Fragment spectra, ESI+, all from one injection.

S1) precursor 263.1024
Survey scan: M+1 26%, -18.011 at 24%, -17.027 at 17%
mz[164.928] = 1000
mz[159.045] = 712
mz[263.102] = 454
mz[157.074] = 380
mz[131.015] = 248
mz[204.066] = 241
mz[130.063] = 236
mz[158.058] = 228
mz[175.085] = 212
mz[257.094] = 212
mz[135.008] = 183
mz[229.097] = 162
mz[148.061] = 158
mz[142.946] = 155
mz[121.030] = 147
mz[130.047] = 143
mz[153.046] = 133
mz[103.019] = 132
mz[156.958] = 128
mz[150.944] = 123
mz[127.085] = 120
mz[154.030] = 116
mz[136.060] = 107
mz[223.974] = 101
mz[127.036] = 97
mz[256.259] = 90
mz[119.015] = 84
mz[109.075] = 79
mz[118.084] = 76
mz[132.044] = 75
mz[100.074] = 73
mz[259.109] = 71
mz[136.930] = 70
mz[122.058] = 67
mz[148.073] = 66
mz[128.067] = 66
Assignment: Small ions: 157.074 C10H9N2+, 130.063 C9H8N+, 118.084 C5H12NO2+, 109.075 C6H9N2+. Eluted at 639 s. CE 19.

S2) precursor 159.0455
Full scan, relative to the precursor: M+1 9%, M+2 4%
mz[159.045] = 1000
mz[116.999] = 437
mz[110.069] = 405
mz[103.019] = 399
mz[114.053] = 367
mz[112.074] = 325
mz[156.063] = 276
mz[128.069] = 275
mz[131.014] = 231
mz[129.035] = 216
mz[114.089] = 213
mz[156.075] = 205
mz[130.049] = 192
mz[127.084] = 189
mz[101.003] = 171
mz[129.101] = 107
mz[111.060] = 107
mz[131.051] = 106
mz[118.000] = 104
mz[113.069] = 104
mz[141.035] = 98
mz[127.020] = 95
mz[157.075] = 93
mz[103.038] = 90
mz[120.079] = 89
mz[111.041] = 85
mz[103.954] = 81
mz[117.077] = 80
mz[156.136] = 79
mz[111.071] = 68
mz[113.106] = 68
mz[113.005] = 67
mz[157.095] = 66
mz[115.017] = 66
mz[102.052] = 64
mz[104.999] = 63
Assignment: Neutral losses: CO to 131.051, C2H4 to 131.014, CH2O to 129.035, C3H6 to 116.999. Eluted at 642 s. CE 10.

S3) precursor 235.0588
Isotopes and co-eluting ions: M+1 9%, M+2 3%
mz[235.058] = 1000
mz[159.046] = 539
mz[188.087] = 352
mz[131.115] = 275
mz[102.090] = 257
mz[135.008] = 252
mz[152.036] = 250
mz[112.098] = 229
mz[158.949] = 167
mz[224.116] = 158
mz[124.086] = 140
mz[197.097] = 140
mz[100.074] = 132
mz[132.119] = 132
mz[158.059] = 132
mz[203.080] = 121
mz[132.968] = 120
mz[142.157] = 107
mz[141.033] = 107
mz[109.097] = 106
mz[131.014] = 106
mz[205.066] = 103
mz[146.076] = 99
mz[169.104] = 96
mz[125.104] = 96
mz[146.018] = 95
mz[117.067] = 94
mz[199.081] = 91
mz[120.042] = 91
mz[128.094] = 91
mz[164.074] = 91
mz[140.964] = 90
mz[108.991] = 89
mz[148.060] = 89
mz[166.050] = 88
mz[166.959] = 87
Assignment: Not annotated. Eluted at 642 s. CE 16.

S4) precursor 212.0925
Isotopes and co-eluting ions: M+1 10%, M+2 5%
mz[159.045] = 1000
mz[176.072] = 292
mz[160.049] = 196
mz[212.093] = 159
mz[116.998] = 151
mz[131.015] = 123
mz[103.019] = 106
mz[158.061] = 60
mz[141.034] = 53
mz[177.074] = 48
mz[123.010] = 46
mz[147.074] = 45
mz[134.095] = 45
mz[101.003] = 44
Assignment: Candidate ion formulas, none certain: C7H18NO4S+ 0.28. Neutral losses: 2 H2O to 176.072. Eluted at 642 s. CE 14.5.

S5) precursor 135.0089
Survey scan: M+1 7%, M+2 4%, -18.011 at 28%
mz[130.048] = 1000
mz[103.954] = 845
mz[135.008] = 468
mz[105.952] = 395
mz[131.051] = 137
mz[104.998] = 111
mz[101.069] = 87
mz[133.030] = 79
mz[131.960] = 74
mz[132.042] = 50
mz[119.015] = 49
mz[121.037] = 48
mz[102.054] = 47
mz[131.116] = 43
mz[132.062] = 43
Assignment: Neutral losses: CH2O to 104.998. Eluted at 643 s. CE 8.

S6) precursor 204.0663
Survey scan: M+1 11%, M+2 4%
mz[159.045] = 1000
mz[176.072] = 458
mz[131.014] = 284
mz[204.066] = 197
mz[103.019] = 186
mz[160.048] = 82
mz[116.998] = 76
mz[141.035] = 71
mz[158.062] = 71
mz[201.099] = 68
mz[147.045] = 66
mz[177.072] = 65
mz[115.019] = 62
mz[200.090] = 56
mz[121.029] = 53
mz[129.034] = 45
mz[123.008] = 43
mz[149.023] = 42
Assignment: Candidate ion formulas, none certain: C8H14NO3S+ 0.52. Assuming C8H14NO3S+: fragment formulas: 176.072 C7H14NO2S+, 159.045 C7H11O2S+, 158.062 C7H12NOS+, 131.014 C5H7O2S+. Neutral losses: CO to 176.072, CH3NO to 159.045. Eluted at 643 s. CE 14.

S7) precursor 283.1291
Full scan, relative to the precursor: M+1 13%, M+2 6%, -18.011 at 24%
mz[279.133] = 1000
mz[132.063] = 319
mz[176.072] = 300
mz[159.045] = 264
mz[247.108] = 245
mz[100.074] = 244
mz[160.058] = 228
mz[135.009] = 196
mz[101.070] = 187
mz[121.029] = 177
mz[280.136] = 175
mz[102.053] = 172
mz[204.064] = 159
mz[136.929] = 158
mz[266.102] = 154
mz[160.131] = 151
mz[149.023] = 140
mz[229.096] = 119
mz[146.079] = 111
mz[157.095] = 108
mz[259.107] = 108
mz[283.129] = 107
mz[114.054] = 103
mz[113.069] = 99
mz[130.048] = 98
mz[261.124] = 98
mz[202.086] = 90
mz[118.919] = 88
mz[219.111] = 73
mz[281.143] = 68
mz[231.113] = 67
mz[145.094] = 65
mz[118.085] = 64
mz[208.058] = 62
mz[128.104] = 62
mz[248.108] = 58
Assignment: Best ion formula, uncertain: C10H23N2O5S+. This scan alone may not settle the call. Eluted at 643 s. CE 20.

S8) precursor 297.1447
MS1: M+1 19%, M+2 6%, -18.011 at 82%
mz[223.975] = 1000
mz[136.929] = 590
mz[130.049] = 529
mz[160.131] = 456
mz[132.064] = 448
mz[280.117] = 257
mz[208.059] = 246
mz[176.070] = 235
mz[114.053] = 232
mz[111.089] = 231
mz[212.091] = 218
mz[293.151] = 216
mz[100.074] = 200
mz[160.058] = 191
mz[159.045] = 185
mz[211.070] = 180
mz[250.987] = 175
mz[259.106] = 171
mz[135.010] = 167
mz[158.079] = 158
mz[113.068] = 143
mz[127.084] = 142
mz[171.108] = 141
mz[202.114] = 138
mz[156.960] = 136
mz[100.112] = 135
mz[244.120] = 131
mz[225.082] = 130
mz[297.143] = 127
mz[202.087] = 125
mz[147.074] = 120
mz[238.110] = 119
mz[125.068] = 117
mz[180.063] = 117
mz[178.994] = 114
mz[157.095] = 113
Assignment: Neutral losses: NH3 to 280.117. Small ions: 132.064 C5H10NO3+, 130.049 C5H8NO3+. Eluted at 643 s. CE 21.

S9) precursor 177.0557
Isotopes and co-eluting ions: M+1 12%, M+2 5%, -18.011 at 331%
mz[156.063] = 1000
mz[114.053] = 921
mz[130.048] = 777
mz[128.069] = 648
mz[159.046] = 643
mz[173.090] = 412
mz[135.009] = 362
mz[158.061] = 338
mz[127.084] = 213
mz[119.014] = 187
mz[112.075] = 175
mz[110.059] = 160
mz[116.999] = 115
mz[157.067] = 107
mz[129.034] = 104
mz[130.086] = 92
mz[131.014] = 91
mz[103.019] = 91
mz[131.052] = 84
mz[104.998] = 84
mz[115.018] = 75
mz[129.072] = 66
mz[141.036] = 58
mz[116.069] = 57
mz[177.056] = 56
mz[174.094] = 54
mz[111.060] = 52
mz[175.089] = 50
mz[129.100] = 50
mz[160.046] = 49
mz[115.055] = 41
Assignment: Probably not a sample metabolite as such: iron adduct ion, FeC6H17O2+. This scan alone may not settle the call. Eluted at 644 s. CE 11.7.

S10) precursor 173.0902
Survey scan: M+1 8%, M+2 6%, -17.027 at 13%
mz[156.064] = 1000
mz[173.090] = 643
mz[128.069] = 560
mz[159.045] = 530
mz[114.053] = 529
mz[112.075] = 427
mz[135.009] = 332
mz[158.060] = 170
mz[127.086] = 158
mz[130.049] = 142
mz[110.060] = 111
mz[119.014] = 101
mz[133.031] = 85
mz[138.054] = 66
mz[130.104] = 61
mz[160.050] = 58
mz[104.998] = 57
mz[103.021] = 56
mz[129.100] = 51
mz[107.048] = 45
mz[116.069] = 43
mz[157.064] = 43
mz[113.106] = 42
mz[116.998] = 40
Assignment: Best ion formula, uncertain: C7H13N2O3+. The call may need more than this one scan. Eluted at 645 s. CE 11.
Peaks: 173.090 C7H13N2O3+ precursor; 156.064 C7H10NO3+; 138.054 C7H8NO2+; 130.049 C5H8NO3+; 128.069 C6H10NO2+; 127.086 C6H11N2O+; 116.069 C5H10NO2+; 114.053 C5H8NO2+; 112.075 C6H10NO+; 110.060 C6H8NO+

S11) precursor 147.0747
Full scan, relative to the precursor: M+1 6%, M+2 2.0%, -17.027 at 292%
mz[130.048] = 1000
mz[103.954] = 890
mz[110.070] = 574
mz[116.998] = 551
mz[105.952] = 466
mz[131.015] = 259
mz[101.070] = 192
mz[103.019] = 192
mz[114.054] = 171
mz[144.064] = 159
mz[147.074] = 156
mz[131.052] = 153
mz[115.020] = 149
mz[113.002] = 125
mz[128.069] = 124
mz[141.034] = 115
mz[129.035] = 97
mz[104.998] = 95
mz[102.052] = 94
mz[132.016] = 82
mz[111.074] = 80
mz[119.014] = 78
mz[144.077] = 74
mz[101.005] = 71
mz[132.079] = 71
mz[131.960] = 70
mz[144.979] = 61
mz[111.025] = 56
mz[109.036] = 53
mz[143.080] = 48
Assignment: Neutral losses: NH3 to 130.048, CH2O2 to 101.070. Small ions: 130.048 C5H8NO3+, 114.054 C5H8NO2+, 110.070 C5H8N3+, 101.070 C4H9N2O+. Eluted at 646 s. CE 9.3.

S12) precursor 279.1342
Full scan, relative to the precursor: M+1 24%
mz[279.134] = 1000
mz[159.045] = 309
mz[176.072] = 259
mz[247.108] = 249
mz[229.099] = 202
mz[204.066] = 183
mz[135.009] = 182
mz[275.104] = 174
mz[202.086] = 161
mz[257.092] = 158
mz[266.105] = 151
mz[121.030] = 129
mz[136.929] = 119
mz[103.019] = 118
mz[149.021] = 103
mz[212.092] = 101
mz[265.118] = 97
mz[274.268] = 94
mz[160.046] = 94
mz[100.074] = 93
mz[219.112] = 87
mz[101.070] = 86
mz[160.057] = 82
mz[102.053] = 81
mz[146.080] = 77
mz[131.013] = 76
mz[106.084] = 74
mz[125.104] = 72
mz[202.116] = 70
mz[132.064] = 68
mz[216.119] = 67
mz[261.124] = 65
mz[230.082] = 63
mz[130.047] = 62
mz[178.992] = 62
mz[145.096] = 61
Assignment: Candidate ion formulas, none certain: C11H23N2O4S+ 0.52. The first would be C11H22N2O4S as [M+H]+. Assuming C11H23N2O4S+: main product ions: 265.118 C10H21N2O4S+, 261.124 C11H21N2O3S+, 247.108 C10H19N2O3S+, 230.082 C10H16NO3S+, 229.099 C10H17N2O2S+, 204.066 C8H14NO3S+, 176.072 C7H14NO2S+, 159.045 C7H11O2S+, 149.021 C8H5O3+, 146.080 C6H12NO3+, 145.096 C6H13N2O2+, 132.064 C5H10NO3+, 121.030 C4H9O2S+, 101.070 C4H9N2O+, 100.074 C5H10NO+. Neutral losses: H2O to 261.124, CH4O to 247.108. Eluted at 646 s. CE 20.

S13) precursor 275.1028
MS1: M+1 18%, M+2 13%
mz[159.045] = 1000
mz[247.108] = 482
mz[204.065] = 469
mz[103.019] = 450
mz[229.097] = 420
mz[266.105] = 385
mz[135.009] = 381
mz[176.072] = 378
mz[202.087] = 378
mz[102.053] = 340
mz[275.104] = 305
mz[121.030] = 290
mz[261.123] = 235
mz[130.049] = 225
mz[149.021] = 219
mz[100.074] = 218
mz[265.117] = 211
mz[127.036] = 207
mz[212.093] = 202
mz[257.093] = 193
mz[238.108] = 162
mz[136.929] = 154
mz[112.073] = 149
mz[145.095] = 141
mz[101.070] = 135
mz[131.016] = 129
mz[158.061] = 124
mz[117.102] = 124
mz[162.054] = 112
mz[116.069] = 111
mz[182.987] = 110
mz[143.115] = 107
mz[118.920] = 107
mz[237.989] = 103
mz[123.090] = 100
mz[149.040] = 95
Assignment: Neutral losses: H2O to 257.093, CO to 247.108, CH2O2 to 229.097. Small ions: 145.095 C6H13N2O2+, 130.049 C5H8NO3+, 123.090 C7H11N2+, 116.069 C5H10NO2+, 101.070 C4H9N2O+. Eluted at 647 s. CE 20.

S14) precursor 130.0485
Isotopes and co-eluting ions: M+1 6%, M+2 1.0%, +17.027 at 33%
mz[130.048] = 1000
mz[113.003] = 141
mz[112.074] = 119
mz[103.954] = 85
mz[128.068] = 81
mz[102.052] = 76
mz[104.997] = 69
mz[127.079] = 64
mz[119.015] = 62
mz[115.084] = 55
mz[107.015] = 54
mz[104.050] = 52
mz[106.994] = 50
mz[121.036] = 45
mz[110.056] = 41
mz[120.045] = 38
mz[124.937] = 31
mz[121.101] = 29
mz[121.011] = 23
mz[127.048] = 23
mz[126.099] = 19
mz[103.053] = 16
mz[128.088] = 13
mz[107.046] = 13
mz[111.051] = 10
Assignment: Best ion formula, uncertain: C5H8NO3+. This scan alone may not settle the call. Eluted at 650 s. CE 8.

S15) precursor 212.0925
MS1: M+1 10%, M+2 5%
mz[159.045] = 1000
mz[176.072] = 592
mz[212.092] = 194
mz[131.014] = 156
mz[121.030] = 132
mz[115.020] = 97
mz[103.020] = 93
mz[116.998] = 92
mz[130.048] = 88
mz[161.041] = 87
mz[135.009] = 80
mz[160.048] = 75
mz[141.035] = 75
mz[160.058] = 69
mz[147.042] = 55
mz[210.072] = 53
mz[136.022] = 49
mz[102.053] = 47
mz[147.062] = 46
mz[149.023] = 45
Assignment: Candidate ion formulas, none certain: C7H18NO4S+ 0.41. Neutral losses: 2 H2O to 176.072, C3H9NO2 to 121.030. Eluted at 650 s. CE 14.5.

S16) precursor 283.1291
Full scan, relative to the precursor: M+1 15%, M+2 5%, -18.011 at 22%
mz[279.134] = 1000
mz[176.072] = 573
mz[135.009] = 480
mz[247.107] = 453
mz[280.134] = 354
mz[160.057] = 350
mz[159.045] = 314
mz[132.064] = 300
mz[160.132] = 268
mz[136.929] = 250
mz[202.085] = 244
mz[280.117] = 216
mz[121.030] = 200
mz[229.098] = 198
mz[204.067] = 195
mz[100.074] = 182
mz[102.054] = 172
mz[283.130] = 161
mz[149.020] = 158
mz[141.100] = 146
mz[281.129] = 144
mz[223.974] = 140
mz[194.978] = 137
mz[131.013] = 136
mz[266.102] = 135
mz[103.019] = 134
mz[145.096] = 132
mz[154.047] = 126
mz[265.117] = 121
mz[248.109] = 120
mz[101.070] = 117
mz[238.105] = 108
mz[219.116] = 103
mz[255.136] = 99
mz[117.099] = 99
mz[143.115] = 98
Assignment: Reads as metal adduct ion. Eluted at 650 s. CE 20.

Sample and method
Sample origin: Homo sapiens
Instrument: Agilent 6550 QTOF
Material: follicular fluid
Method: HILIC positive mode
Sample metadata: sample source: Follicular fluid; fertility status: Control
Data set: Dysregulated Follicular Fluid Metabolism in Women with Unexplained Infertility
